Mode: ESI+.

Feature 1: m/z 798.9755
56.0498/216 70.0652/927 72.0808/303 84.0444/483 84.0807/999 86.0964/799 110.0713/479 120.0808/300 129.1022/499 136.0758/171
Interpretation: Fragments with one fitting formula: 136.0758 C8H10NO+, 129.1022 C6H13N2O+, 120.0808 C8H10N+, 110.0713 C5H8N3+, 86.0964 C5H12N+, 84.0807 C5H10N+, 84.0444 C4H6NO+, 72.0808 C4H10N+, 70.0652 C4H8N+, 56.0498 C3H6N+. Often a marker: 136.0758 (tyrosine immonium), 120.0808 (phenylalanine immonium), 110.0713 (histidine immonium); isomers are possible. RT = 372 s

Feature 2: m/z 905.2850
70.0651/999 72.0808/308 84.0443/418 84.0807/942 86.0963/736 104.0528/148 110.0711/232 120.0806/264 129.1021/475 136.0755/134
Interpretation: Fragments with one fitting formula: 136.0755 C8H10NO+, 129.1021 C6H13N2O+, 120.0806 C8H10N+, 110.0711 C5H8N3+, 86.0963 C5H12N+, 84.0807 C5H10N+, 84.0443 C4H6NO+, 72.0808 C4H10N+, 70.0651 C4H8N+. Often a marker: 120.0806 (phenylalanine immonium), 110.0711 (histidine immonium), 86.0963 (leucine or isoleucine immonium); isomers are possible. RT = 352 s

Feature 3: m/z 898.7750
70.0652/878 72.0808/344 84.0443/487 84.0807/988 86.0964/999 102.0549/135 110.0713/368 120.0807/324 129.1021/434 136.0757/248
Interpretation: Fragments with one fitting formula: 136.0757 C8H10NO+, 129.1021 C6H13N2O+, 120.0807 C8H10N+, 110.0713 C5H8N3+, 102.0549 C4H8NO2+, 86.0964 C5H12N+, 84.0807 C5H10N+, 84.0443 C4H6NO+, 72.0808 C4H10N+, 70.0652 C4H8N+. Often a marker: 136.0757 (tyrosine immonium), 120.0807 (phenylalanine immonium), 110.0713 (histidine immonium); isomers are possible. RT = 356 s

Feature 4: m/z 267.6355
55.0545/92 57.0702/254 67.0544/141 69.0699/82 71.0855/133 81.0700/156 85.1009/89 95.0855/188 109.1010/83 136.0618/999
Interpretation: Fragments with one fitting formula: 67.0544 C5H7+, 57.0702 C4H9+, 55.0545 C4H7+. RT = 348 s

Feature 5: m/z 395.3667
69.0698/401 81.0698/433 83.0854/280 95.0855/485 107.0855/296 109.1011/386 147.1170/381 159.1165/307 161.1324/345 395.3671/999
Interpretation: Likely formula C29H50O2 ([M+H-2H2O]+, ion C29H47+). (p = 0.84). RT = 246 s.
Peaks: 69.0698 C5H9+; 81.0698 C6H9+; 83.0854 C6H11+; 95.0855 C7H11+; 107.0855 C8H11+; 109.1011 C8H13+; 147.1170 C11H15+; 159.1165 C12H15+; 161.1324 C12H17+; 395.3671 C29H47+ (precursor)

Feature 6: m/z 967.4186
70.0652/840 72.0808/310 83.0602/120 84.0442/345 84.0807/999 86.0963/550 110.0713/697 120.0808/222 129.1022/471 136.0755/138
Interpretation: Fragments with one fitting formula: 136.0755 C8H10NO+, 129.1022 C6H13N2O+, 120.0808 C8H10N+, 110.0713 C5H8N3+, 86.0963 C5H12N+, 84.0807 C5H10N+, 84.0442 C4H6NO+, 83.0602 C4H7N2+, 72.0808 C4H10N+, 70.0652 C4H8N+. Often a marker: 120.0808 (phenylalanine immonium), 110.0713 (histidine immonium), 86.0963 (leucine or isoleucine immonium); isomers are possible. RT = 375 s

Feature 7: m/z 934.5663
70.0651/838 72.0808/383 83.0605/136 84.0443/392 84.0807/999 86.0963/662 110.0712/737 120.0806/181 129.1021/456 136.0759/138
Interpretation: Fragments with one fitting formula: 136.0759 C8H10NO+, 129.1021 C6H13N2O+, 120.0806 C8H10N+, 110.0712 C5H8N3+, 86.0963 C5H12N+, 84.0807 C5H10N+, 84.0443 C4H6NO+, 83.0605 C4H7N2+, 72.0808 C4H10N+, 70.0651 C4H8N+. Often a marker: 120.0806 (phenylalanine immonium), 110.0712 (histidine immonium), 86.0963 (leucine or isoleucine immonium); isomers are possible. RT = 374 s

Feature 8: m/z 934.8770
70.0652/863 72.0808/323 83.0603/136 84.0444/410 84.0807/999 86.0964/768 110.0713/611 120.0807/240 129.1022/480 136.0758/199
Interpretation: Fragments with one fitting formula: 136.0758 C8H10NO+, 129.1022 C6H13N2O+, 120.0807 C8H10N+, 110.0713 C5H8N3+, 86.0964 C5H12N+, 84.0807 C5H10N+, 84.0444 C4H6NO+, 83.0603 C4H7N2+, 72.0808 C4H10N+, 70.0652 C4H8N+. Often a marker: 136.0758 (tyrosine immonium), 120.0807 (phenylalanine immonium), 110.0713 (histidine immonium); isomers are possible. RT = 365 s

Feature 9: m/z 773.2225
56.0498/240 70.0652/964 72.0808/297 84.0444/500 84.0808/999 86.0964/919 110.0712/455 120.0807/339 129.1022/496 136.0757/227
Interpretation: Fragments with one fitting formula: 136.0757 C8H10NO+, 129.1022 C6H13N2O+, 120.0807 C8H10N+, 110.0712 C5H8N3+, 86.0964 C5H12N+, 84.0808 C5H10N+, 84.0444 C4H6NO+, 72.0808 C4H10N+, 70.0652 C4H8N+, 56.0498 C3H6N+. Often a marker: 136.0757 (tyrosine immonium), 120.0807 (phenylalanine immonium), 110.0712 (histidine immonium); isomers are possible. RT = 368 s

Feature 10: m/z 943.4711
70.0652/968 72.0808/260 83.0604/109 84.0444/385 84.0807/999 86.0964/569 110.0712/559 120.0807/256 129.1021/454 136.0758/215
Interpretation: Fragments with one fitting formula: 136.0758 C8H10NO+, 129.1021 C6H13N2O+, 120.0807 C8H10N+, 110.0712 C5H8N3+, 86.0964 C5H12N+, 84.0807 C5H10N+, 84.0444 C4H6NO+, 83.0604 C4H7N2+, 72.0808 C4H10N+, 70.0652 C4H8N+. Often a marker: 136.0758 (tyrosine immonium), 120.0807 (phenylalanine immonium), 110.0712 (histidine immonium); isomers are possible. RT = 369 s

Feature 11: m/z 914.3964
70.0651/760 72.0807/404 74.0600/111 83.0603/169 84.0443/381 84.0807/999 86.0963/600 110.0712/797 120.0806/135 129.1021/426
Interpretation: Fragments with one fitting formula: 129.1021 C6H13N2O+, 120.0806 C8H10N+, 110.0712 C5H8N3+, 86.0963 C5H12N+, 84.0807 C5H10N+, 84.0443 C4H6NO+, 83.0603 C4H7N2+, 74.0600 C3H8NO+, 72.0807 C4H10N+, 70.0651 C4H8N+. Often a marker: 110.0712 (histidine immonium), 86.0963 (leucine or isoleucine immonium), 84.0807 (lysine or pipecolate immonium); isomers are possible. RT = 371 s

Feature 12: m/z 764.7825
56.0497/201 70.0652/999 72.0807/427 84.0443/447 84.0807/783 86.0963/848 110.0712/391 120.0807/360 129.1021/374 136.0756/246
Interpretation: Fragments with one fitting formula: 136.0756 C8H10NO+, 129.1021 C6H13N2O+, 120.0807 C8H10N+, 110.0712 C5H8N3+, 86.0963 C5H12N+, 84.0807 C5H10N+, 84.0443 C4H6NO+, 72.0807 C4H10N+, 70.0652 C4H8N+, 56.0497 C3H6N+. Often a marker: 136.0756 (tyrosine immonium), 120.0807 (phenylalanine immonium), 110.0712 (histidine immonium); isomers are possible. RT = 359 s

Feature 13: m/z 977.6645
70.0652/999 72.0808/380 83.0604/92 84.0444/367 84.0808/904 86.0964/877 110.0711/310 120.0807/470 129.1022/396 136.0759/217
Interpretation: Fragments with one fitting formula: 136.0759 C8H10NO+, 129.1022 C6H13N2O+, 120.0807 C8H10N+, 110.0711 C5H8N3+, 86.0964 C5H12N+, 84.0808 C5H10N+, 84.0444 C4H6NO+, 83.0604 C4H7N2+, 72.0808 C4H10N+, 70.0652 C4H8N+. Often a marker: 136.0759 (tyrosine immonium), 120.0807 (phenylalanine immonium), 110.0711 (histidine immonium); isomers are possible. RT = 354 s

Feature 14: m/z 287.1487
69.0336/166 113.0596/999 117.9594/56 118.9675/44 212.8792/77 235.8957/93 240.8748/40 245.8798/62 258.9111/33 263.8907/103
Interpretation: Tentatively C=C(C)C(=O)OCCOCCOCCOC(=O)C(=C)C (C14H22O6, [M+H]+). (p = 0.64). RT = 356 s.
Ranked candidates for C14H22O6 [M+H]+: C=C(C)C(=O)OCCOCCOCCOC(=O)C(=C)C 64%; something else 36%
Peaks: 69.0336 C4H5O+; 113.0596 C6H9O2+

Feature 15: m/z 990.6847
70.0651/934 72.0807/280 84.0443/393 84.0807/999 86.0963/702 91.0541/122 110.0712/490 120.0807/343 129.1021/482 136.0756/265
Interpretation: Fragments with one fitting formula: 136.0756 C8H10NO+, 129.1021 C6H13N2O+, 120.0807 C8H10N+, 110.0712 C5H8N3+, 91.0541 C7H7+, 86.0963 C5H12N+, 84.0807 C5H10N+, 84.0443 C4H6NO+, 72.0807 C4H10N+, 70.0651 C4H8N+. Often a marker: 136.0756 (tyrosine immonium), 120.0807 (phenylalanine immonium), 110.0712 (histidine immonium); isomers are possible. RT = 362 s

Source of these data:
Source: Mus musculus
MS platform: Q Exactive
Time: 12 days post infection
Treatment: uninfected control
Health: healthy
Method: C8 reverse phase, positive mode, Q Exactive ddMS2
Distance from anus: 15 cm
Setting: ileum
Material: small intestine tissue
Study: Mice GIMap Small-Intestine Positive
Repository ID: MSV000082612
